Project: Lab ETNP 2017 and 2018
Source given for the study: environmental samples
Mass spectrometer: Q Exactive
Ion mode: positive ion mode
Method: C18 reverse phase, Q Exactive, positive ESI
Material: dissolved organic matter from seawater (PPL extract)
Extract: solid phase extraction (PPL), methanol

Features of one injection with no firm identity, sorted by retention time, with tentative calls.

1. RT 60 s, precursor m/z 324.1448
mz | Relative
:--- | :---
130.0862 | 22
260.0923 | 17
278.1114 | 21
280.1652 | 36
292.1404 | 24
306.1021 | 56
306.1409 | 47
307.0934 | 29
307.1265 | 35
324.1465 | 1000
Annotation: By mass alone: 130.0862 C6H12NO2+.

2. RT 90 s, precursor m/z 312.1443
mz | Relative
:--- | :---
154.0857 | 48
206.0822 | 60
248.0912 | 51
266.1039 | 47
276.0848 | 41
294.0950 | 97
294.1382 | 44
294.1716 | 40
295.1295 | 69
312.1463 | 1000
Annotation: No annotation.

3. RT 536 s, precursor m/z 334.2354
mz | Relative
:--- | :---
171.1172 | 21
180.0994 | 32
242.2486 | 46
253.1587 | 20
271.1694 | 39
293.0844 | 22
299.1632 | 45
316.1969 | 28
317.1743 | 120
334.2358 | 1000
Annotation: Ion formula C18H33NNaO3+; adduct and structure open. This ion alone may not settle the call.

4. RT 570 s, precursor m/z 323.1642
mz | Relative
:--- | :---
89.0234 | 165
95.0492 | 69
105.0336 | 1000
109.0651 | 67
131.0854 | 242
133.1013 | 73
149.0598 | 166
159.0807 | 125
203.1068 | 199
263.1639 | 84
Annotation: C21H23O3+; most likely C21H22O3 as [M+H]+. No structure assigned. (p = 0.73).
Assigned peaks: m/z 89.0234 C3H5O3+ | m/z 95.0492 C6H7O+ | m/z 105.0336 C7H5O+ | m/z 109.0651 C7H9O+ | m/z 131.0854 C10H11+ | m/z 133.1013 C10H13+ | m/z 149.0598 C9H9O2+ | m/z 159.0807 C11H11O+ | m/z 203.1068 C13H15O2+

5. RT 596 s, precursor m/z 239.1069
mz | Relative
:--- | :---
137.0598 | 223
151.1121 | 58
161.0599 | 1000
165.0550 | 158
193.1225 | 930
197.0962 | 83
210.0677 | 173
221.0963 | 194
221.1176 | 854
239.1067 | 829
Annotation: Ion formula C16H15O2+; adduct and structure open.

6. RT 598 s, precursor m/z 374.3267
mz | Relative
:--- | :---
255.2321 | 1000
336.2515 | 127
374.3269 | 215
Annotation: [M]+ of C21H44NO4; probably bis(2-hydroxyethyl)-methyl-(2-tetradecanoyloxyethyl)azanium, CCCCCCCCCCCCCC(=O)OCC[N+](C)(CCO)CCO or a near isomer. (p = 0.71).
Assigned peaks: m/z 255.2321 C16H31O2+ | m/z 374.3269 C21H44NO4+ precursor
Structure candidates for C21H44NO4 [M]+, most likely first: bis(2-hydroxyethyl)-methyl-(2-tetradecanoyloxyethyl)azanium, CCCCCCCCCCCCCC(=O)OCC[N+](C)(CCO)CCO 0.71 | none of these 0.29

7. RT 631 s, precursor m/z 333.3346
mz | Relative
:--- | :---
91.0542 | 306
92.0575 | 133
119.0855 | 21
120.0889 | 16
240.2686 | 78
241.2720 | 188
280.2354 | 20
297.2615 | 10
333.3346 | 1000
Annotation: Ion formula C23H42N+; adduct and structure open. What was isolated is the M+1 isotope of that ion. (p = 0.98)

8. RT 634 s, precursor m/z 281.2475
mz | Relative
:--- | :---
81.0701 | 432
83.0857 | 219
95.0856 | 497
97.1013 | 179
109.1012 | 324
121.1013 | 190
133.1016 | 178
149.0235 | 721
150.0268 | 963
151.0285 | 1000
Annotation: Ion formula C18H33O2+; adduct and structure open. (p = 1.00).
Assigned peaks: m/z 81.0701 C6H9+ | m/z 83.0857 C6H11+ | m/z 95.0856 C7H11+ | m/z 97.1013 C7H13+ | m/z 109.1012 C8H13+ | m/z 121.1013 C9H13+ | m/z 133.1016 C10H13+
